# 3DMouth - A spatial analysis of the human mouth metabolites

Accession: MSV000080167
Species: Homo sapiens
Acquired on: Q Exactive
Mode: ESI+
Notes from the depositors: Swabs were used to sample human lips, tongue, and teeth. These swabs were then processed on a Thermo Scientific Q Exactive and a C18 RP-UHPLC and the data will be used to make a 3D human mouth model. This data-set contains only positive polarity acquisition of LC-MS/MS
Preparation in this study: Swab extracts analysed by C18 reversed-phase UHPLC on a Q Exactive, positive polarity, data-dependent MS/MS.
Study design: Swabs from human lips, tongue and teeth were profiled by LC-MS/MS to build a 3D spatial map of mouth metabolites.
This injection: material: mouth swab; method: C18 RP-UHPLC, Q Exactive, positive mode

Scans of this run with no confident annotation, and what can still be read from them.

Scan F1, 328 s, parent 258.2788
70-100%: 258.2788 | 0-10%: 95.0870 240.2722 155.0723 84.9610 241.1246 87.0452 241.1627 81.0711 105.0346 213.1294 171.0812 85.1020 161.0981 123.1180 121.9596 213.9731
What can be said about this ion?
Ion formula probably C16H36NO+. A better scan would help confirm this.

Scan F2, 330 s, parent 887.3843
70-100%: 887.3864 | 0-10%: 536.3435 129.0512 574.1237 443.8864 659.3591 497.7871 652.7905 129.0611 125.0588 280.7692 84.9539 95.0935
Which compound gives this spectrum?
Ion formula probably C40H64NaO20+. A better scan would help confirm this.

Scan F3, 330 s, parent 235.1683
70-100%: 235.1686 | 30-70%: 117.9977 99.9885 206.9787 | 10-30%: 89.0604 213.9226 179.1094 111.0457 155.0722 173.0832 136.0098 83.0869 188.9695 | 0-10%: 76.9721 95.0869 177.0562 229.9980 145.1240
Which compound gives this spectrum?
By mass alone: 89.0604 C4H9O2+. Commonly read as 89.0604 (polyethylene glycol unit), though other structures fit.

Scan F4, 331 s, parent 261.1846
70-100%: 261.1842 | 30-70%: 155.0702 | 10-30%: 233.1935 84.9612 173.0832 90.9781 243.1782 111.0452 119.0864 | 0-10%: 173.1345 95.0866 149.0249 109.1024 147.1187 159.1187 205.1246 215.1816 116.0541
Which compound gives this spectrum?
Ion formula probably C17H25O2+.

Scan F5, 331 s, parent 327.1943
70-100%: 327.1932 [C19H28NaO3+ precursor] | 30-70%: 123.0806 [C8H11O+] | 10-30%: 149.0730 | 0-10%: 98.9856 271.1478 89.0609 95.0869 151.0885 314.9063 123.1179 [C9H15+] 155.9761 95.0173 108.0332
Which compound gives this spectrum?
Likely formula C19H28O3 ([M+Na]+, ion C19H28NaO3+). Another ion of the same compound would help confirm this. (p = 0.82)

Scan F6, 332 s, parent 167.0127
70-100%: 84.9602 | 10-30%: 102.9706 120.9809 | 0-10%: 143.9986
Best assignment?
Likely inorganic or metal-containing ion. (p = 0.80)

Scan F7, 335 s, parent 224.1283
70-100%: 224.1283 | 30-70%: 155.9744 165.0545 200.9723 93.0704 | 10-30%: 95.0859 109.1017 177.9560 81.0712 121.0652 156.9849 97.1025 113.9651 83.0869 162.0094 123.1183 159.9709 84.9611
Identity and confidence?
Ion formula probably C12H18NO3+. A better scan would help confirm this.

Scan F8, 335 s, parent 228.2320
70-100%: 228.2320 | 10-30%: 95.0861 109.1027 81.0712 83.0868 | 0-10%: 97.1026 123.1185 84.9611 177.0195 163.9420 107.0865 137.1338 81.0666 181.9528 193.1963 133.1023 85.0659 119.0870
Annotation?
Composition C14H30NO+; not identified further. May be an in-source fragment.

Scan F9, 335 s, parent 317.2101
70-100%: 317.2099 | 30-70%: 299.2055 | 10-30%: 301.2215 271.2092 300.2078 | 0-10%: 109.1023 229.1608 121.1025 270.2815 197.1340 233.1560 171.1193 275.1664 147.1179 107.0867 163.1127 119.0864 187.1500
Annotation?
By mass alone: 163.1127 C11H15O+, 147.1179 C11H15+, 121.1025 C9H13+, 119.0864 C9H11+, 109.1023 C8H13+, 107.0867 C8H11+.

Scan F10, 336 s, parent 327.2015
70-100%: 123.0806 [C8H11O+] | 30-70%: 327.1982 149.0710 | 10-30%: 271.1443 | 0-10%: 124.0853 272.1522
Identity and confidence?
Ion formula probably C14H31O8+. The call may need more than this one scan. (p = 0.80)

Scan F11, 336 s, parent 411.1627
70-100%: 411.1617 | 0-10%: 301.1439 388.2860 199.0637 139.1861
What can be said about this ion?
Ion formula probably C18H28NaO9+. Another ion of the same compound would help confirm this.

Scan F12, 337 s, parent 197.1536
70-100%: 105.0339 85.0290 [C4H5O2+] | 30-70%: 197.1535 [C12H21O2+ precursor] 83.0861 [C6H11+] 95.0859 [C7H11+] 100.0761 81.0704 [C6H9+] 109.1017 [C8H13+ (C4H8O2 lost)] 97.1027 151.1501 119.0506 179.1453 | 10-30%: 93.0710 [C7H9+] 123.0817 [C8H11O+ (C4H10O lost)] 135.1184 114.1290 107.0866 [C8H11+ (C4H10O2 lost)] 111.1179 [C8H15+ (C4H6O2 lost)]
Identity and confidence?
Composition C12H21O2+; not identified further. (p = 0.98)

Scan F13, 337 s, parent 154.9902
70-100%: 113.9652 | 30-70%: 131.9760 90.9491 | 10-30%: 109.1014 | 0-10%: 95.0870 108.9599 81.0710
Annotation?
Likely iron adduct ion: FeC4H7N2O+. (p = 0.92)

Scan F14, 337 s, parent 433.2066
70-100%: 155.0701 [C8H11O3+] | 30-70%: 433.2062 [C20H33O10+ precursor] | 10-30%: 173.0807 [C8H13O4+] 217.1068 [C10H17O5+] 111.0443 [C6H7O2+] | 0-10%: 156.0736 389.1799 [C18H29O9+ (C2H4O lost)] 83.0496 [C5H7O+] 129.0546 [C6H9O3+] 127.0754 [C7H11O2+]
Annotation?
[M+H]+ of C20H32O10; best candidate, uncertain: 1,4,7,14,17,20-hexaoxacyclohexacosane-8,13,21,26-tetrone, O=C1CCCCC(=O)OCCOCCOC(=O)CCCCC(=O)OCCOCCO1. Class: Carboxylic acids and derivatives. (p = 0.67).
Possible structures for C20H32O10 [M+H]+ (probability): 1,4,7,14,17,20-hexaoxacyclohexacosane-8,13,21,26-tetrone, O=C1CCCCC(=O)OCCOCCOC(=O)CCCCC(=O)OCCOCCO1: 67%; something else: 33%

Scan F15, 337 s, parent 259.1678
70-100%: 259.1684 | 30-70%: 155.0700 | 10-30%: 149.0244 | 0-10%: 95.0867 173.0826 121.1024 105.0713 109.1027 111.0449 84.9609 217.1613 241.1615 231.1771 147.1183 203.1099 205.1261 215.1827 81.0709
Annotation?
By mass alone: 121.1024 C9H13+, 111.0449 C6H7O2+, 95.0867 C7H11+, 81.0709 C6H9+.

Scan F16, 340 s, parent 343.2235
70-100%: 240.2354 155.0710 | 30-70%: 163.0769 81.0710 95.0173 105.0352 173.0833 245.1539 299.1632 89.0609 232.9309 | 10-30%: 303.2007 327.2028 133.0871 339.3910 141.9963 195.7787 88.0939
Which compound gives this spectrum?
By mass alone: 155.0710 C8H11O3+, 133.0871 C6H13O3+, 89.0609 C4H9O2+, 81.0710 C6H9+. Commonly read as 133.0871 (polyethylene glycol unit), 89.0609 (polyethylene glycol unit), though other structures fit.

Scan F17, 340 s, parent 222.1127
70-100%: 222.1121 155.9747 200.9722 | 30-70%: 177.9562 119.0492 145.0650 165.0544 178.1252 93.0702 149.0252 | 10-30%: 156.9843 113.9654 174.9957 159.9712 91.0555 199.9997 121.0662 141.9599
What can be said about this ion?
Composition C12H16NO3+; not identified further.

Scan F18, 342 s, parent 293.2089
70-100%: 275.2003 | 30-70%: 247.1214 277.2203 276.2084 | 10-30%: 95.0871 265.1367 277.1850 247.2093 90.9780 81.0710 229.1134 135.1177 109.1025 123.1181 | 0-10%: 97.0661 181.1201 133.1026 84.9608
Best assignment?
Losses from the precursor: H2O to 275.2003. By mass alone: 123.1181 C9H15+, 97.0661 C6H9O+, 81.0710 C6H9+.

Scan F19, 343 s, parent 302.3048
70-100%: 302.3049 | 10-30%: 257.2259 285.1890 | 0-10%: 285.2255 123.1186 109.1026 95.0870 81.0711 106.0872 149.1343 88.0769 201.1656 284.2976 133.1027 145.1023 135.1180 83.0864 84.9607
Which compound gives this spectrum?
Ion formula probably C18H40NO2+.

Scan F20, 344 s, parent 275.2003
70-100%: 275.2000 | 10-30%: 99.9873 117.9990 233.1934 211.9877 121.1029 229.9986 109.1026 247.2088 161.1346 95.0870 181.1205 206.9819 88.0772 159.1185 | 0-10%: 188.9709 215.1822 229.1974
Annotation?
Ion formula probably C18H27O2+. A better scan would help confirm this.

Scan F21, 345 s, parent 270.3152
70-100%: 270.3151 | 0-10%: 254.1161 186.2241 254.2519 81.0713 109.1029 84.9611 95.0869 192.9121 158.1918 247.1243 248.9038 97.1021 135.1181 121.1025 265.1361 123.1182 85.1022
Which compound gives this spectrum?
Ion formula probably C18H40N+.

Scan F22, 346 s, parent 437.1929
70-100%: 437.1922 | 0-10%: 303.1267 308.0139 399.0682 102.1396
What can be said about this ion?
Ion formula probably C24H30NaO6+. A better scan would help confirm this.

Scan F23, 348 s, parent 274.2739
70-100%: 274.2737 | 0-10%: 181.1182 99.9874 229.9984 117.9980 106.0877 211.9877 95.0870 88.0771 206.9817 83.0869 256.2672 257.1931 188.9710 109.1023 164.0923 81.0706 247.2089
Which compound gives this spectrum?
Likely formula C16H32O2 ([M+NH4]+, ion C16H36NO2+).

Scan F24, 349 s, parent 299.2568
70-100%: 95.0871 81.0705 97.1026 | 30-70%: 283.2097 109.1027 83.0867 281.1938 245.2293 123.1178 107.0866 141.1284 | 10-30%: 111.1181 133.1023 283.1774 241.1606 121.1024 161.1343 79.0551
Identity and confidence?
Ion formula probably C18H35O3+.

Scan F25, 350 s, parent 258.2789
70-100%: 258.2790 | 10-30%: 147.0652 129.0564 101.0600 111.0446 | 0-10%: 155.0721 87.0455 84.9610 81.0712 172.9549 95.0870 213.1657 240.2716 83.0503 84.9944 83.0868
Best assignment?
No confident match or formula.
